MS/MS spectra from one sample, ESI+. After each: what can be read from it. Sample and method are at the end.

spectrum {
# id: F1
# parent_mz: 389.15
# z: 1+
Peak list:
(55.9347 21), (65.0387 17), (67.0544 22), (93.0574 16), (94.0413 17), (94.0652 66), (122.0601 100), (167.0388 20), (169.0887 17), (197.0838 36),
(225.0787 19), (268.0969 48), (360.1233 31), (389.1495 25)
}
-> By mass alone: 122.0601 C7H8NO+, 94.0652 C6H8N+, 67.0544 C5H7+, 65.0387 C5H5+. No confident formula. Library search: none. tR 6.2 min.

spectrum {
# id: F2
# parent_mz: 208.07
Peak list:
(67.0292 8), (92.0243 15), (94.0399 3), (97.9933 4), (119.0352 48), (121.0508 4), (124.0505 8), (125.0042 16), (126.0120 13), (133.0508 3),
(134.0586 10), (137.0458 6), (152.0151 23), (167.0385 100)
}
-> By mass alone: 137.0458 C5H5N4O+, 124.0505 C5H6N3O+, 92.0243 C4H2N3+, 67.0292 C3H3N2+. No confident formula. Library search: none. tR 6.2 min.

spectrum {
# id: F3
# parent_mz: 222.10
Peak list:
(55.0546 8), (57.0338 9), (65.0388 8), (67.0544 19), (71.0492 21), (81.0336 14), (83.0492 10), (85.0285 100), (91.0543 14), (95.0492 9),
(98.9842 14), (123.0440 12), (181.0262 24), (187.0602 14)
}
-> By mass alone: 91.0543 C7H7+, 85.0285 C4H5O2+, 83.0492 C5H7O+, 71.0492 C4H7O+, 67.0544 C5H7+, 65.0388 C5H5+, 57.0338 C3H5O+, 55.0546 C4H7+. No confident formula. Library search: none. tR 6.3 min.

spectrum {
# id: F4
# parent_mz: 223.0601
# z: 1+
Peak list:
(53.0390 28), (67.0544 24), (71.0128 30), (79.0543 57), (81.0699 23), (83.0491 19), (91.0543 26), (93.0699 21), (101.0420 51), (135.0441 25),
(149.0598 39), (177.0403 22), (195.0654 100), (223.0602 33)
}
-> By mass alone: 93.0699 C7H9+, 91.0543 C7H7+, 83.0491 C5H7O+, 81.0699 C6H9+, 79.0543 C6H7+, 71.0128 C3H3O2+, 67.0544 C5H7+, 53.0390 C4H5+. Commonly read as 91.0543 (benzyl or tropylium), though other structures fit. No confident formula. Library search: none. tR 6.3 min.

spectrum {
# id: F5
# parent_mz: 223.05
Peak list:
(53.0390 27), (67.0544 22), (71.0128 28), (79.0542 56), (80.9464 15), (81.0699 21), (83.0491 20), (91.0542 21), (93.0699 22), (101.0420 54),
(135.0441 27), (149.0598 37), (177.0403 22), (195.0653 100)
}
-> By mass alone: 93.0699 C7H9+, 91.0542 C7H7+, 83.0491 C5H7O+, 81.0699 C6H9+, 79.0542 C6H7+, 71.0128 C3H3O2+, 67.0544 C5H7+, 53.0390 C4H5+. Commonly read as 91.0542 (benzyl or tropylium), though other structures fit. No confident formula. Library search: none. tR 6.3 min.

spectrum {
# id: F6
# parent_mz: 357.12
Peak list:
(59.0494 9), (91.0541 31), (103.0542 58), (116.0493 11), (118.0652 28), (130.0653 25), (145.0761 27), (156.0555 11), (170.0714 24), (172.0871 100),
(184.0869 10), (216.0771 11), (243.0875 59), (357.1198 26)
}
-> By mass alone: 172.0871 C10H10N3+, 170.0714 C10H8N3+, 156.0555 C9H6N3+, 145.0761 C9H9N2+, 130.0653 C9H8N+, 118.0652 C8H8N+, 116.0493 C8H6N+, 103.0542 C8H7+, 91.0541 C7H7+, 59.0494 C3H7O+. Commonly read as 130.0653 (indole methylene), 91.0541 (benzyl or tropylium), though other structures fit. No confident formula. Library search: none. tR 6.3 min.

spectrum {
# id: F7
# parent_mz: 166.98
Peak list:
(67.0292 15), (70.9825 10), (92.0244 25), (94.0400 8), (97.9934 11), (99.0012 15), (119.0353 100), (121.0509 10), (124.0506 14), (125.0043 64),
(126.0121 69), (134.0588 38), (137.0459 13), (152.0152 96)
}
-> No confident formula. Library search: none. tR 6.3 min.

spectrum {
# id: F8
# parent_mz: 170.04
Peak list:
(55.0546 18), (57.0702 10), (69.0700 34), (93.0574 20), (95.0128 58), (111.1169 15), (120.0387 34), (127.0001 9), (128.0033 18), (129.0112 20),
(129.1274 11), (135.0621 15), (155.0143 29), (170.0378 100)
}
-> By mass alone: 95.0128 C5H3O2+, 55.0546 C4H7+. No confident formula. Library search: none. tR 6.3 min.

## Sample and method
MS platform: Q Exactive
Study design: Reference metabolite standards were measured by pHILIC and HILIC LC-MS and MS/MS for metabolite identification. Standards were split into three mixtures to limit solubility, co-elution and isomer problems.
Run type: standard
Material: metabolite standard mixture 2 (amino acids, organic acids, sugars, lactones, carnitine, choline)
Method: MS/MS fragmentation, positive mode
Dataset: Glasgow Polyomics Metabolite Standards (mainly amino acid, sugar, nucleotide, and TCA cycle metabolism) measured with pHILIC and HILIC gradients
MassIVE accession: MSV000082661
